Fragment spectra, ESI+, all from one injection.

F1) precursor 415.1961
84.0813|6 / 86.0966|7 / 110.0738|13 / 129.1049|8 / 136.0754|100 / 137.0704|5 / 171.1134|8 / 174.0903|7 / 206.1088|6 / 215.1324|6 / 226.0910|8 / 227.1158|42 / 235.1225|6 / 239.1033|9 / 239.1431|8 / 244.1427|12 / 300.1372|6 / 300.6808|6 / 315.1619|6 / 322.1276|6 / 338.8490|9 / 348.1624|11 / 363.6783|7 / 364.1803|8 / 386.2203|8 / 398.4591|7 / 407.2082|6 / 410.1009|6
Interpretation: Ion C21H27N4O5+, likely [M+H]+ of C21H26N4O5; structure open. A better scan would help confirm this. Confidence 0.74. Retention time: 2.1 min.
Annotated peaks: m/z 315.1619 C20H19N4+; m/z 244.1427 C14H18N3O+; m/z 239.1431 C17H19O+; m/z 239.1033 C11H15N2O4+; m/z 235.1225 C16H15N2+; m/z 227.1158 C14H15N2O+; m/z 174.0903 C11H12NO+; m/z 171.1134 C8H15N2O2+; m/z 137.0704 C7H9N2O+; m/z 136.0754 C8H10NO+; m/z 86.0966 C5H12N+; m/z 84.0813 C5H10N+

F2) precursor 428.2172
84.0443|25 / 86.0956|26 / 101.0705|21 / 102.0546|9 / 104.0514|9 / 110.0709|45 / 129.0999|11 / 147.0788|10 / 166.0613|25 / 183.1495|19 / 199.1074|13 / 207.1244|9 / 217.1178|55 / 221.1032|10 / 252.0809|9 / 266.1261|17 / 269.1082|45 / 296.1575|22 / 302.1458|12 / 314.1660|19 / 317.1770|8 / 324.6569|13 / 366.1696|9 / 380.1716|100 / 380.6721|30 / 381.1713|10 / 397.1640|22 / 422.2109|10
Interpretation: Fragments with one fitting formula: 102.0546 C4H8NO2+, 101.0705 C4H9N2O+, 86.0956 C5H12N+, 84.0443 C4H6NO+. Often a marker: 86.0956 (leucine or isoleucine immonium), 84.0443 (glutamate or glutamine fragment); isomers are possible. Retention time: 2.3 min.

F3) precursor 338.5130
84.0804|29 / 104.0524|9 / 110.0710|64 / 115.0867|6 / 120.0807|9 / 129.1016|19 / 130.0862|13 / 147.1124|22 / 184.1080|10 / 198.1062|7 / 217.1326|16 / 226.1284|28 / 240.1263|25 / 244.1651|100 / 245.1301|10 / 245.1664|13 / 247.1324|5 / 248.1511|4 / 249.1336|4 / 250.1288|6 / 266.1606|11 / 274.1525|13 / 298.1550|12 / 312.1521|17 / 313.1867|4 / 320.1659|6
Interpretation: Fragments with one fitting formula: 120.0807 C8H10N+, 115.0867 C5H11N2O+, 84.0804 C5H10N+. Often a marker: 84.0804 (lysine or pipecolate immonium); isomers are possible. Retention time: 2.2 min.

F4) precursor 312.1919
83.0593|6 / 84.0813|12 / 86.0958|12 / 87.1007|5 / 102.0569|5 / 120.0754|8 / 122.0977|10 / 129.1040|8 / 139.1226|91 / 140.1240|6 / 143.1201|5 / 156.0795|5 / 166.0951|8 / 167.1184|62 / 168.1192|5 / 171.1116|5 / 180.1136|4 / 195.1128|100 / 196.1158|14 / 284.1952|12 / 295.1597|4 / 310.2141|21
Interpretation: Precursor loses CO to 284.1952. Fragments with one fitting formula: 167.1184 C9H15N2O+, 139.1226 C8H15N2+, 86.0958 C5H12N+, 84.0813 C5H10N+. Formula candidates: C15H26N3O4+ (66% of fragment height). Retention time: 2.3 min.

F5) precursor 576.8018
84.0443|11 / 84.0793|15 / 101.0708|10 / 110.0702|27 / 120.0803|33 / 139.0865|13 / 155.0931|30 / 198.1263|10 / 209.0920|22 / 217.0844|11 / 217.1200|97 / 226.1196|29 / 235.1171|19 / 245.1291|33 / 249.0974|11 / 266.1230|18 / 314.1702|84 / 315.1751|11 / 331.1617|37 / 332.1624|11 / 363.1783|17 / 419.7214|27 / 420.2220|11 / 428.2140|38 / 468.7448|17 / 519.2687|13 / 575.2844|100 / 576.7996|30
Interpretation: Fragments with one fitting formula: 120.0803 C8H10N+, 101.0708 C4H9N2O+, 84.0793 C5H10N+, 84.0443 C4H6NO+. Often a marker: 120.0803 (phenylalanine immonium), 84.0793 (lysine or pipecolate immonium); isomers are possible. Retention time: 2.2 min.

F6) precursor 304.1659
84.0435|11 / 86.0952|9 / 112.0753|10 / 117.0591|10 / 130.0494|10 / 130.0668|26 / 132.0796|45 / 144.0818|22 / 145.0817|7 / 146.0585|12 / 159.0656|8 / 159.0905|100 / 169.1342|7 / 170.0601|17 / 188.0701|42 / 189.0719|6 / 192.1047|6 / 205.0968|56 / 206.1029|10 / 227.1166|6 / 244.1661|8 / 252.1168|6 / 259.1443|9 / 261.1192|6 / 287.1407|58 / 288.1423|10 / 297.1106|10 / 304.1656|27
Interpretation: Tentatively tryptophylvaline, CC(C)C(NC(=O)C(N)Cc1c[nH]c2ccccc12)C(=O)O or a related isomer (C16H21N3O3, [M+H]+). Class: Carboxylic acids and derivatives. Confidence 0.54. Retention time: 2.2 min.
Ranked candidates for C16H21N3O3 [M+H]+: tryptophylvaline, CC(C)C(NC(=O)C(N)Cc1c[nH]c2ccccc12)C(=O)O, p=54%; Val-trp, CC(C)C(N)C(=O)NC(Cc1c[nH]c2ccccc12)C(=O)O, p=11%; not listed, p=35%
Annotated peaks: m/z 304.1656 C16H22N3O3+ precursor; m/z 259.1443 C15H19N2O2+; m/z 227.1166 C14H15N2O+; m/z 205.0968 C11H13N2O2+; m/z 188.0701 C11H10NO2+; m/z 170.0601 C11H8NO+; m/z 169.1342 C9H17N2O+; m/z 159.0905 C10H11N2+; m/z 146.0585 C9H8NO+; m/z 132.0796 C9H10N+; m/z 130.0494 C5H8NO3+; m/z 112.0753 C6H10NO+; m/z 86.0952 C5H12N+; m/z 84.0435 C4H6NO+

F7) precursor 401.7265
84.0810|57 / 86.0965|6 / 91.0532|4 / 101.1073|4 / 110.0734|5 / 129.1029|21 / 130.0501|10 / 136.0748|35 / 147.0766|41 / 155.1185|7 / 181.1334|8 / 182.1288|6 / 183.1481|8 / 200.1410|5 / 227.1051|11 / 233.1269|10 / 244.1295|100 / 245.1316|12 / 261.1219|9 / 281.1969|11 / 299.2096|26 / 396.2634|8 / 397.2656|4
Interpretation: Fragments with one fitting formula: 155.1185 C8H15N2O+, 130.0501 C5H8NO3+, 129.1029 C6H13N2O+, 86.0965 C5H12N+, 84.0810 C5H10N+. Often a marker: 84.0810 (lysine or pipecolate immonium); isomers are possible. Retention time: 2.2 min.

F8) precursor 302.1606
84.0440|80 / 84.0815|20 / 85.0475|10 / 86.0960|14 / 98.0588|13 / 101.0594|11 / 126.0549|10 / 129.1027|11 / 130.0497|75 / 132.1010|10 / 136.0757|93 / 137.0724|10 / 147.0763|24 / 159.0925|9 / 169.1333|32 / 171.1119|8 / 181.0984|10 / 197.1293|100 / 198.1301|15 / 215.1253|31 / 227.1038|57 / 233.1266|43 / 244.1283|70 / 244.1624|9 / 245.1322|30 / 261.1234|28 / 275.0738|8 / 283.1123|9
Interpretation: Fragments with one fitting formula: 130.0497 C5H8NO3+, 129.1027 C6H13N2O+, 86.0960 C5H12N+, 84.0815 C5H10N+, 84.0440 C4H6NO+. Often a marker: 84.0815 (lysine or pipecolate immonium), 84.0440 (glutamate or glutamine fragment); isomers are possible. Formula candidates: C15H20N5O2+ (58% of fragment height). Retention time: 2.2 min.

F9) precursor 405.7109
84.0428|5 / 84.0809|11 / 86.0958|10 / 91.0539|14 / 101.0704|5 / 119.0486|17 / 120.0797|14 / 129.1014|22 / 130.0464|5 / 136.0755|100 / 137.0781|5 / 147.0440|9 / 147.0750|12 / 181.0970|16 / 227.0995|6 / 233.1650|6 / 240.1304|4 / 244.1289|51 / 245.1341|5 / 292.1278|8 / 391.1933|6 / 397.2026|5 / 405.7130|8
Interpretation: Fragments with one fitting formula: 147.0750 C5H11N2O3+, 91.0539 C7H7+, 86.0958 C5H12N+, 84.0809 C5H10N+. Retention time: 2.2 min.

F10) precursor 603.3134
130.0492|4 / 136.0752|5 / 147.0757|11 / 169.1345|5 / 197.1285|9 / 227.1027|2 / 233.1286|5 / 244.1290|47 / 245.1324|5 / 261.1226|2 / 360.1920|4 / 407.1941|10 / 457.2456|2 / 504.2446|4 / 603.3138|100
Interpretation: Likely CC(C)C(N)C(=O)N1CCCC1C(=O)NC(Cc1ccc(O)cc1)C(=O)N1CCCC1C(=O)NC(CCC(N)=O)C(=O)O or a close isomer (C29H42N6O8, [M+H]+). Class: Polypeptides. Confidence 0.76. Retention time: 2.2 min.
Ranked candidates for C29H42N6O8 [M+H]+: CC(C)C(N)C(=O)N1CCCC1C(=O)NC(Cc1ccc(O)cc1)C(=O)N1CCCC1C(=O)NC(CCC(N)=O)C(=O)O, p=76%; not listed, p=24%
Annotated peaks: m/z 603.3138 C29H43N6O8+ precursor; m/z 504.2446 C24H34N5O7+; m/z 261.1226 C14H17N2O3+; m/z 244.1290 C10H18N3O4+; m/z 233.1286 C13H17N2O2+; m/z 197.1285 C10H17N2O2+; m/z 147.0757 C5H11N2O3+; m/z 136.0752 C8H10NO+; m/z 130.0492 C5H8NO3+

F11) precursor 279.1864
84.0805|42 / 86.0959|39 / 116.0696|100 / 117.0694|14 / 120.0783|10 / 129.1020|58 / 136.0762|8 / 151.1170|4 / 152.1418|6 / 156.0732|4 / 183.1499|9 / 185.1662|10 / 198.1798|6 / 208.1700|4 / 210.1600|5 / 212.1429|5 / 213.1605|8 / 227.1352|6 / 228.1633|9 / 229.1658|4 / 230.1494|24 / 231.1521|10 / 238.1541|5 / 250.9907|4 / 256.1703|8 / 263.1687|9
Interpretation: Ion formula probably C19H23N2+. A better scan would help confirm this. Much of the strong signal is not assigned to this ion. Retention time: 2.2 min.

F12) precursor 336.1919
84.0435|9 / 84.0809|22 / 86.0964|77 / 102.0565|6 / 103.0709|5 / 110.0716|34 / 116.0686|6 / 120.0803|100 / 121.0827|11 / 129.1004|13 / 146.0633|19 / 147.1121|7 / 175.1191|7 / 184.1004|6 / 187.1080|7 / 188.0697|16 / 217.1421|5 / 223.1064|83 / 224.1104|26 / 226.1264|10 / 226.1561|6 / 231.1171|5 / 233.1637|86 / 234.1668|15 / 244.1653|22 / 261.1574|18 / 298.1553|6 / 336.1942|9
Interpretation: Tentatively Leu-Phe-Gly, CC(C)CC(N)C(=O)NC(Cc1ccccc1)C(=O)NCC(=O)O or a related isomer (C17H25N3O4, [M+H]+). Class: Polypeptides. Confidence 0.52. Retention time: 2.1 min.
Ranked candidates for C17H25N3O4 [M+H]+: Leu-Phe-Gly, CC(C)CC(N)C(=O)NC(Cc1ccccc1)C(=O)NCC(=O)O, p=38%; Ile-Phe-Gly, CCC(C)C(N)C(=O)NC(Cc1ccccc1)C(=O)NCC(=O)O, p=7%; not listed, p=55%
Annotated peaks: m/z 336.1942 C17H26N3O4+ precursor; m/z 261.1574 C15H21N2O2+; m/z 244.1653 C11H22N3O3+; m/z 233.1637 C14H21N2O+; m/z 223.1064 C11H15N2O3+; m/z 217.1421 C11H21O4+; m/z 188.0697 C11H10NO2+; m/z 187.1080 C8H15N2O3+; m/z 147.1121 C6H15N2O2+; m/z 120.0803 C8H10N+; m/z 110.0716 C5H8N3+; m/z 86.0964 C5H12N+; m/z 84.0809 C5H10N+; m/z 84.0435 C4H6NO+

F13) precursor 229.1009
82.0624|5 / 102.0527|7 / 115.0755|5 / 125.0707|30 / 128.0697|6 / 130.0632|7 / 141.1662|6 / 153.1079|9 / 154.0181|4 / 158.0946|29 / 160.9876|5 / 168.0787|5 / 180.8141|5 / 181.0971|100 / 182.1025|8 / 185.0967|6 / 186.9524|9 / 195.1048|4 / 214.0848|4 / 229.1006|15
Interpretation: Ion C10H17N2O2S+, likely [M+H]+ of C10H16N2O2S; structure open. Class: Carboxylic acids and derivatives. A better scan would help confirm this. Confidence 0.91. Retention time: 2.2 min.
Ranked candidates for C10H16N2O2S [M+H]+: cyclo(methionylpropyl), CSCCC1NC(=O)C2CCCN2C1=O, p=20%; not listed, p=80%
Annotated peaks: m/z 229.1006 C10H17N2O2S+ precursor; m/z 181.0971 C9H13N2O2+; m/z 128.0697 C6H10NO2+; m/z 125.0707 C6H9N2O+; m/z 115.0755 C6H11O2+

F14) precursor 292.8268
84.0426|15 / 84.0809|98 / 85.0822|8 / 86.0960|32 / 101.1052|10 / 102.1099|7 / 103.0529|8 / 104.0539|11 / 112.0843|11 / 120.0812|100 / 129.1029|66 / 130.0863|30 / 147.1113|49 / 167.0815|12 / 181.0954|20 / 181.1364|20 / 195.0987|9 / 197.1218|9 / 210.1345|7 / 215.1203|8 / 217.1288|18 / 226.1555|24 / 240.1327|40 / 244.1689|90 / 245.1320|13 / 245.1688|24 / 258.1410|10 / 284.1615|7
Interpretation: Fragments with one fitting formula: 86.0960 C5H12N+, 84.0809 C5H10N+. Often a marker: 86.0960 (leucine or isoleucine immonium), 84.0809 (lysine or pipecolate immonium); isomers are possible. Retention time: 2.3 min.

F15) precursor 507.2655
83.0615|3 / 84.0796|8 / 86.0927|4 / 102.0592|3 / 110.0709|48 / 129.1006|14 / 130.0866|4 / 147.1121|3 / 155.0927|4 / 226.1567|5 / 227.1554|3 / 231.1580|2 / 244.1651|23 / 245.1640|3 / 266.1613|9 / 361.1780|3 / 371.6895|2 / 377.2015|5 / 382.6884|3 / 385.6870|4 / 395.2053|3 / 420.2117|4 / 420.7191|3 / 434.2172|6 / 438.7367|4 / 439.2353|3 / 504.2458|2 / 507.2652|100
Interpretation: Fragments with one fitting formula: 130.0866 C6H12NO2+, 84.0796 C5H10N+. Often a marker: 84.0796 (lysine or pipecolate immonium); isomers are possible. Retention time: 2.2 min.

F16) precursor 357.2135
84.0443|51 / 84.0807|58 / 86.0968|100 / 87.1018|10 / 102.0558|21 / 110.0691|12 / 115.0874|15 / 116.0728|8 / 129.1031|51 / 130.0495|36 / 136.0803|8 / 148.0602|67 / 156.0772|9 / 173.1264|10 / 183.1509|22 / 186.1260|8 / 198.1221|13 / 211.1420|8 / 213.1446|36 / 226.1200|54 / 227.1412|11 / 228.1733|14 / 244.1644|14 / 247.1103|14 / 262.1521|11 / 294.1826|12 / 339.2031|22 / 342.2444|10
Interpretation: Ion C16H29N4O5+, likely [M+H]+ of C16H28N4O5; structure open. Confidence 0.83. Retention time: 2.3 min.
Annotated peaks: m/z 339.2031 C16H27N4O4+; m/z 294.1826 C15H24N3O3+; m/z 244.1644 C11H22N3O3+; m/z 227.1412 C14H17N3+•; m/z 211.1420 C11H19N2O2+; m/z 198.1221 C9H16N3O2+; m/z 186.1260 C13H16N+; m/z 156.0772 C6H10N3O2+; m/z 148.0602 C5H10NO4+; m/z 130.0495 C5H8NO3+; m/z 129.1031 C6H13N2O+; m/z 115.0874 C5H11N2O+; m/z 102.0558 C4H8NO2+; m/z 86.0968 C5H12N+; m/z 84.0807 C5H10N+; m/z 84.0443 C4H6NO+

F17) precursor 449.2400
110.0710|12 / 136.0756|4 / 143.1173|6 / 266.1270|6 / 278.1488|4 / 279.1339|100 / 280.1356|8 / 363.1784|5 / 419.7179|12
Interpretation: Ion C22H33N4O6+, likely [M+H]+ of C22H32N4O6; structure open. Confidence 0.79. Retention time: 2.3 min.
Annotated peaks: m/z 279.1339 C14H19N2O4+; m/z 278.1488 C14H20N3O3+; m/z 143.1173 C7H15N2O+; m/z 136.0756 C8H10NO+; m/z 110.0710 C5H8N3+

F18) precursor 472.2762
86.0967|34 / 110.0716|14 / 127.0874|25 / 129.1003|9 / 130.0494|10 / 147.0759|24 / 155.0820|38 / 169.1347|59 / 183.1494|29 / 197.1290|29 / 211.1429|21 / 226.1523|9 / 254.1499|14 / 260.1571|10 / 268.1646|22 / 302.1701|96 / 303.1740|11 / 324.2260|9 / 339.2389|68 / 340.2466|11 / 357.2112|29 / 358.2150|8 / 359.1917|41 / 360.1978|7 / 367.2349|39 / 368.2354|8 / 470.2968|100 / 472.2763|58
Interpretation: Ion C21H38N5O7+, likely [M+H]+ of C21H37N5O7; structure open. Class: Polypeptides. Confidence 0.96. Retention time: 2.2 min.
Annotated peaks: m/z 472.2763 C21H38N5O7+ precursor; m/z 367.2349 C18H31N4O4+; m/z 359.1917 C15H27N4O6+; m/z 357.2112 C16H29N4O5+; m/z 324.2260 C17H30N3O3+; m/z 302.1701 C13H24N3O5+; m/z 268.1646 C13H22N3O3+; m/z 254.1499 C12H20N3O3+; m/z 211.1429 C11H19N2O2+; m/z 197.1290 C10H17N2O2+; m/z 183.1494 C10H19N2O+; m/z 155.0820 C7H11N2O2+; m/z 147.0759 C5H11N2O3+; m/z 130.0494 C5H8NO3+; m/z 127.0874 C6H11N2O+; m/z 110.0716 C5H8N3+; m/z 86.0967 C5H12N+

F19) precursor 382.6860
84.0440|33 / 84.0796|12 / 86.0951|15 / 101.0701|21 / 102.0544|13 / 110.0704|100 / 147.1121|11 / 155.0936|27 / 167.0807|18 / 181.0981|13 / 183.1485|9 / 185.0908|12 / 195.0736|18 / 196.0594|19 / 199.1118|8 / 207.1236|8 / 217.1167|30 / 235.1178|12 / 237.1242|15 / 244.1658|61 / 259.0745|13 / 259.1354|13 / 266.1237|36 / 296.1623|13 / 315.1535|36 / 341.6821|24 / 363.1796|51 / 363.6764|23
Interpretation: Fragments with one fitting formula: 102.0544 C4H8NO2+, 101.0701 C4H9N2O+, 86.0951 C5H12N+, 84.0796 C5H10N+, 84.0440 C4H6NO+. Often a marker: 84.0440 (glutamate or glutamine fragment); isomers are possible. Retention time: 2.2 min.

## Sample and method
Organism listed for the study: Homo sapiens
MS platform: maXis
Sample metadata: setting: anaerobic; medium: tryptic soy broth; extract: SPE, 100% methanol elution; strain: Fusobacterium nucleatum CTI-03; method: C18 reverse phase, positive ESI, maXis Impact HD; material: culture supernatant
Dataset: HMP cultures full set
Keywords: bacteria, cultures, gut
